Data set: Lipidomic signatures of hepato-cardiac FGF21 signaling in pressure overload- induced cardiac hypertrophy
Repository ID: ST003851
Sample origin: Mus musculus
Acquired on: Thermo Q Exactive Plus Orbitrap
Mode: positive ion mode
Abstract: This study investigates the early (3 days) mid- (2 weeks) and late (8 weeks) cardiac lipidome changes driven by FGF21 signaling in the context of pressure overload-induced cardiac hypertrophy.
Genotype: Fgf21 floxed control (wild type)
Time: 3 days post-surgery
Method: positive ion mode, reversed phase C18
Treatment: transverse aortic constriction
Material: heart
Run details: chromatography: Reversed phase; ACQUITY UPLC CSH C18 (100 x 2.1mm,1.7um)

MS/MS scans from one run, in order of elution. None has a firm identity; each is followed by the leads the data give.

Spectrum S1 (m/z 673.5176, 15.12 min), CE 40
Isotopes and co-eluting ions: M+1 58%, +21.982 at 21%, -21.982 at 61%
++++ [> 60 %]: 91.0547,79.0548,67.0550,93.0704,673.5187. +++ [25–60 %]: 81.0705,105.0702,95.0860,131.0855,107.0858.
Tentative composition C45H69O4+.
Peaks: 67.0550 C5H7+ | 79.0548 C6H7+ | 81.0705 C6H9+ | 91.0547 C7H7+ | 93.0704 C7H9+ | 95.0860 C7H11+ | 105.0702 C8H9+ | 107.0858 C8H11+ | 131.0855 C10H11+ | 673.5187 C45H69O4+ (precursor)

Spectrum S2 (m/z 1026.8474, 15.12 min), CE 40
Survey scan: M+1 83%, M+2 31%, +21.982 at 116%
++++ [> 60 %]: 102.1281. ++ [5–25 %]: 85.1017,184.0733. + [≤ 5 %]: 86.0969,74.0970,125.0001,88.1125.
Tentative composition C67H112NO6+. The call may need more than this one scan. (p = 0.70).
Peaks: 85.1017 C6H13+ | 184.0733 C9H12O4+•

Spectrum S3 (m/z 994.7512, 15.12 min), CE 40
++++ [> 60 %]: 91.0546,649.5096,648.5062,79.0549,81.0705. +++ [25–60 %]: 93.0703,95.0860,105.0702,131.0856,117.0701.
Small ions: 131.0856 C10H11+, 117.0701 C9H9+, 105.0702 C8H9+, 95.0860 C7H11+, 93.0703 C7H9+, 91.0546 C7H7+, 81.0705 C6H9+, 79.0549 C6H7+. Often a marker: 91.0546 (benzyl or tropylium); isomers are possible. Formula: undetermined. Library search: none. The spectrum may be mixed.

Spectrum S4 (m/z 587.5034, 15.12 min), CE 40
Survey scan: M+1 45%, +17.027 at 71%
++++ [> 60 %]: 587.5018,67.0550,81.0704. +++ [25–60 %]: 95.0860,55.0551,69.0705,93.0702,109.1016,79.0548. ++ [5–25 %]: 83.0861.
Tentative composition C38H67O4+.
Peaks: 55.0551 C4H7+ | 67.0550 C5H7+ | 69.0705 C5H9+ | 79.0548 C6H7+ | 81.0704 C6H9+ | 83.0861 C6H11+ | 93.0702 C7H9+ | 95.0860 C7H11+ | 109.1016 C8H13+ | 587.5018 C38H67O4+ (precursor)

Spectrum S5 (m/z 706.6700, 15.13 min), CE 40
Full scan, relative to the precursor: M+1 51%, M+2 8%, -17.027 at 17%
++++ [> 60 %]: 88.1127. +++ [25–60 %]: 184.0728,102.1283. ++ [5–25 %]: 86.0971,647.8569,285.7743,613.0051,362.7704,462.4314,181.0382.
Small ions: 102.1283 C6H16N+, 88.1127 C5H14N+, 86.0971 C5H12N+. Formula: undetermined. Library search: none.

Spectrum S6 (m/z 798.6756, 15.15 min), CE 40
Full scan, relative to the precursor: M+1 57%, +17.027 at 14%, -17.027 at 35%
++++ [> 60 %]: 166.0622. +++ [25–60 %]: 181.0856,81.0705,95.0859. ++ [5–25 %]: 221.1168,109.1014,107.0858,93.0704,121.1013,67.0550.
Small ions: 121.1013 C9H13+, 109.1014 C8H13+, 107.0858 C8H11+, 95.0859 C7H11+, 93.0704 C7H9+, 81.0705 C6H9+, 67.0550 C5H7+. Formula: undetermined. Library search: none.

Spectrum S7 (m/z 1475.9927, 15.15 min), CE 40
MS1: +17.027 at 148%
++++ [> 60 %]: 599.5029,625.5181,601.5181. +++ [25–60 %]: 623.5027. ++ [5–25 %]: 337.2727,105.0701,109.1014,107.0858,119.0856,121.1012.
Tentative composition C81H144NaO17P2+. The selected precursor is its M+2 isotope peak.

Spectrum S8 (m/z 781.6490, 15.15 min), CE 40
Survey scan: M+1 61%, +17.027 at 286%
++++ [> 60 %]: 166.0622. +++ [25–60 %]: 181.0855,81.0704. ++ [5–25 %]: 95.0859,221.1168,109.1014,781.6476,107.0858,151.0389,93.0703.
Small ions: 109.1014 C8H13+, 107.0858 C8H11+, 95.0859 C7H11+, 93.0703 C7H9+, 81.0704 C6H9+. Formula: undetermined. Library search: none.

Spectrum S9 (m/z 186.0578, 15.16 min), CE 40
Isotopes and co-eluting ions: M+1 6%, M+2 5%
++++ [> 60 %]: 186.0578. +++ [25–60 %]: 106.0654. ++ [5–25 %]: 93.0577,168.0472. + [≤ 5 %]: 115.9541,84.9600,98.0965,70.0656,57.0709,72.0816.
Tentative composition C8H12NO2S+. The call may need more than this one scan. (p = 0.84).
Peaks: 93.0577 C6H7N+• | 106.0654 C7H8N+ (loss of CH4O2S) | 168.0472 C8H10NOS+ (loss of H2O) | 186.0578 C8H12NO2S+ (precursor)

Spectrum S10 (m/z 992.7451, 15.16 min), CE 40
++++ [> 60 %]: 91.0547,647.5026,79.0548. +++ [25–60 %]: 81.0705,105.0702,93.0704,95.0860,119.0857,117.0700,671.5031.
Small ions: 119.0857 C9H11+, 117.0700 C9H9+, 105.0702 C8H9+, 95.0860 C7H11+, 93.0704 C7H9+, 91.0547 C7H7+, 81.0705 C6H9+, 79.0548 C6H7+. Often a marker: 91.0547 (benzyl or tropylium); isomers are possible. Formula: undetermined. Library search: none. The spectrum may be mixed.

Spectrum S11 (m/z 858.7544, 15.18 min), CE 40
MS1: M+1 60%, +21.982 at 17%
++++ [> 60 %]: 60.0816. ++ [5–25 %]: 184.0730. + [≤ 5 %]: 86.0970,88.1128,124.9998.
Tentative composition C54H100NO6+. The call may need more than this one scan. (p = 0.81).
Peaks: 184.0730 C9H12O4+•

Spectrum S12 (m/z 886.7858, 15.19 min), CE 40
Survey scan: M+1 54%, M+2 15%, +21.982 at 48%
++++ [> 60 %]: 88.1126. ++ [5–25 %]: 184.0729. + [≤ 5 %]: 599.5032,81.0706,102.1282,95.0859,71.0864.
Tentative composition C56H104NO6+. The call may need more than this one scan. (p = 0.74).
Peaks: 599.5032 C39H67O4+

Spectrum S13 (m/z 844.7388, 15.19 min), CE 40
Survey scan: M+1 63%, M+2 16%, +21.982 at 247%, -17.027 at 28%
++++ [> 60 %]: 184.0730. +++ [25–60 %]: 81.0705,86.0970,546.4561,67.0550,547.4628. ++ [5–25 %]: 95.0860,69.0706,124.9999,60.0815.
Small ions: 95.0860 C7H11+, 86.0970 C5H12N+, 81.0705 C6H9+, 69.0706 C5H9+, 67.0550 C5H7+, 60.0815 C3H10N+. Formula: undetermined. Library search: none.

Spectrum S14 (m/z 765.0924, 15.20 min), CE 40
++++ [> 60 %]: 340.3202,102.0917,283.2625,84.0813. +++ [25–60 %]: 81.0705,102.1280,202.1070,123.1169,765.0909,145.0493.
Small ions: 123.1169 C9H15+, 102.1280 C6H16N+, 84.0813 C5H10N+, 81.0705 C6H9+. Often a marker: 84.0813 (lysine or pipecolate immonium); isomers are possible. Formula: undetermined. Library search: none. The spectrum may be mixed.

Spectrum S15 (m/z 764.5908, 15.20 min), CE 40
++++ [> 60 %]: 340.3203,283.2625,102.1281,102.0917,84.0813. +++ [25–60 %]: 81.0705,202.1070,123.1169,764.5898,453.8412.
Small ions: 123.1169 C9H15+, 102.1281 C6H16N+, 84.0813 C5H10N+, 81.0705 C6H9+. Often a marker: 84.0813 (lysine or pipecolate immonium); isomers are possible. Formula: undetermined. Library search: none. The spectrum may be mixed.

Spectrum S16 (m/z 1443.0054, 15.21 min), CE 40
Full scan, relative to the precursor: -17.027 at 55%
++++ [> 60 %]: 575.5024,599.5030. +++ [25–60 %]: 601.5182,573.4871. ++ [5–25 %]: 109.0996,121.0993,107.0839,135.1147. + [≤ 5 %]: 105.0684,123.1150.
Composition C79H146NO17P2+; not identified further. This scan alone may not settle the call. Much of the strong signal is not assigned to this ion.

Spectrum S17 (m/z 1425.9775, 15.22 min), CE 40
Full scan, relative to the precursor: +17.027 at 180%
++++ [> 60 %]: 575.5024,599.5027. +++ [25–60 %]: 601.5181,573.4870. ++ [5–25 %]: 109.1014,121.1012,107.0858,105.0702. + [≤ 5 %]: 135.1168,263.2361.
Composition C79H143O17P2+; not identified further. Much of the strong signal is not assigned to this ion.

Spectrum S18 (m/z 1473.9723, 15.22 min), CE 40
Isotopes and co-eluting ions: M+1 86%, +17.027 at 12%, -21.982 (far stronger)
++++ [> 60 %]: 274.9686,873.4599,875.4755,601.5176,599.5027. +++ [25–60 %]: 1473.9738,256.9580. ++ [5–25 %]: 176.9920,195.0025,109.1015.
Likely the lipid CL 72:7 (C81H144O17P2, [M+Na]+). Much of the strong signal is not assigned to this ion.

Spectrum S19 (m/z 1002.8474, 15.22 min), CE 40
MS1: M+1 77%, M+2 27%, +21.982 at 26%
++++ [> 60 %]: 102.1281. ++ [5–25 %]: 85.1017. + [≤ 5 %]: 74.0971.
Small ions: 102.1281 C6H16N+, 85.1017 C6H13+. Formula: undetermined. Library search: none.

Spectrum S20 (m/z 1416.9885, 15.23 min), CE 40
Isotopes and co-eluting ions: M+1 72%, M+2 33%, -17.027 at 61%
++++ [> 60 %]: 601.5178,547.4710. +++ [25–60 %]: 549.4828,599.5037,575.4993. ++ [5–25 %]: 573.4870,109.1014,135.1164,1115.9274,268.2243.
Tentative composition C77H144NO17P2+. Much of the strong signal is not assigned to this ion.

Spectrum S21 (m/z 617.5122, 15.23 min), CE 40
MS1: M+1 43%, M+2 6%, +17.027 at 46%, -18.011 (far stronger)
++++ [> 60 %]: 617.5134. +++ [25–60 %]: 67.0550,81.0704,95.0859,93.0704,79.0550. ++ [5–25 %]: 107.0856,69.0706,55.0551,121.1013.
Tentative composition C39H69O5+. (p = 0.70).
Peaks: 55.0551 C4H7+ | 67.0550 C5H7+ | 69.0706 C5H9+ | 79.0550 C6H7+ | 81.0704 C6H9+ | 93.0704 C7H9+ | 95.0859 C7H11+ | 107.0856 C8H11+ | 121.1013 C9H13+ | 617.5134 C39H69O5+ (precursor)

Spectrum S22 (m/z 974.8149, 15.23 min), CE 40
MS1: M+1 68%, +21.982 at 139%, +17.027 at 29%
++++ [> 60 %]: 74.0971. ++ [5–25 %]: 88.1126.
Tentative composition C63H108NO6+. (p = 0.79)

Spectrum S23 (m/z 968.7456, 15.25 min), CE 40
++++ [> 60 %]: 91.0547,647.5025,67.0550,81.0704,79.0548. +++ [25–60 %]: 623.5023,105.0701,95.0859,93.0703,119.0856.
Small ions: 119.0856 C9H11+, 105.0701 C8H9+, 95.0859 C7H11+, 93.0703 C7H9+, 91.0547 C7H7+, 81.0704 C6H9+, 79.0548 C6H7+, 67.0550 C5H7+. Often a marker: 91.0547 (benzyl or tropylium); isomers are possible. Formula: undetermined. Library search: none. The spectrum may be mixed.

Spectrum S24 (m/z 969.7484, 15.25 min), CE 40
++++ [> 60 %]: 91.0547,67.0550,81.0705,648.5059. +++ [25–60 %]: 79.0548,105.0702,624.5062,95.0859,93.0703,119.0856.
Small ions: 119.0856 C9H11+, 105.0702 C8H9+, 95.0859 C7H11+, 93.0703 C7H9+, 91.0547 C7H7+, 81.0705 C6H9+, 79.0548 C6H7+, 67.0550 C5H7+. Often a marker: 91.0547 (benzyl or tropylium); isomers are possible. Formula: undetermined. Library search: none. The spectrum may be mixed.

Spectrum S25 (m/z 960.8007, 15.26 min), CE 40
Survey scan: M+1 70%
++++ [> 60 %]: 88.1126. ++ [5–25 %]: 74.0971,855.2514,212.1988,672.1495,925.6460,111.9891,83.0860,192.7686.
Tentative composition C60H107NNaO6+. This ion alone may not settle the call. (p = 0.73).
Peaks: 74.0971 C4H12N+ | 83.0860 C6H11+ | 88.1126 C5H14N+

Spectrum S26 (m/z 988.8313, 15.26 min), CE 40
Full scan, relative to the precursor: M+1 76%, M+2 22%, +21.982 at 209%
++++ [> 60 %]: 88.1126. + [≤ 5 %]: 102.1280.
Tentative composition C64H110NO6+. (p = 0.78).
Peaks: 88.1126 C5H14N+

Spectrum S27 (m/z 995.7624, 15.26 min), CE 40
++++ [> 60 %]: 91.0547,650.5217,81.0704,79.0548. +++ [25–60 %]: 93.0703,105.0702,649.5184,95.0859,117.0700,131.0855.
Small ions: 131.0855 C10H11+, 117.0700 C9H9+, 105.0702 C8H9+, 95.0859 C7H11+, 93.0703 C7H9+, 91.0547 C7H7+, 81.0704 C6H9+, 79.0548 C6H7+. Often a marker: 91.0547 (benzyl or tropylium); isomers are possible. Formula: undetermined. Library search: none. The spectrum may be mixed.

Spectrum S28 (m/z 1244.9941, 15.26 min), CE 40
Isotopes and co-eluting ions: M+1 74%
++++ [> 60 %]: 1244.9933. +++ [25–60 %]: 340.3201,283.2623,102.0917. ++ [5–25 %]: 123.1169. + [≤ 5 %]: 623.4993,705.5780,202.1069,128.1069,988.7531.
Small ions: 123.1169 C9H15+. Formula: undetermined. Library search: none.

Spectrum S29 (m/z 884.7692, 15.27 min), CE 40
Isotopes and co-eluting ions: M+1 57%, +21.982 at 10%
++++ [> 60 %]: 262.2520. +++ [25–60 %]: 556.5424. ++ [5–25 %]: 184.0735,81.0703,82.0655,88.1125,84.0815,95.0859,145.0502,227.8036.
Tentative composition C56H102NO6+. (p = 0.77).
Peaks: 81.0703 C6H9+ | 82.0655 C5H8N+ | 84.0815 C5H10N+ | 88.1125 C5H14N+ | 95.0859 C7H11+ | 145.0502 C6H9O4+ | 184.0735 C9H12O4+•

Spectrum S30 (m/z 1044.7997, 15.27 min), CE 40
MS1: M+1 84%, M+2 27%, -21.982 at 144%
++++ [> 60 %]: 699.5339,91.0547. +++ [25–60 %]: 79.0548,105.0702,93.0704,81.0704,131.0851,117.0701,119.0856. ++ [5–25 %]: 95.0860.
Tentative composition C67H107NNaO6+. This ion alone may not settle the call. (p = 0.65).
Peaks: 79.0548 C6H7+ | 81.0704 C6H9+ | 91.0547 C7H7+ | 93.0704 C7H9+ | 95.0860 C7H11+ | 105.0702 C8H9+ | 117.0701 C9H9+ | 119.0856 C9H11+ | 131.0851 C10H11+
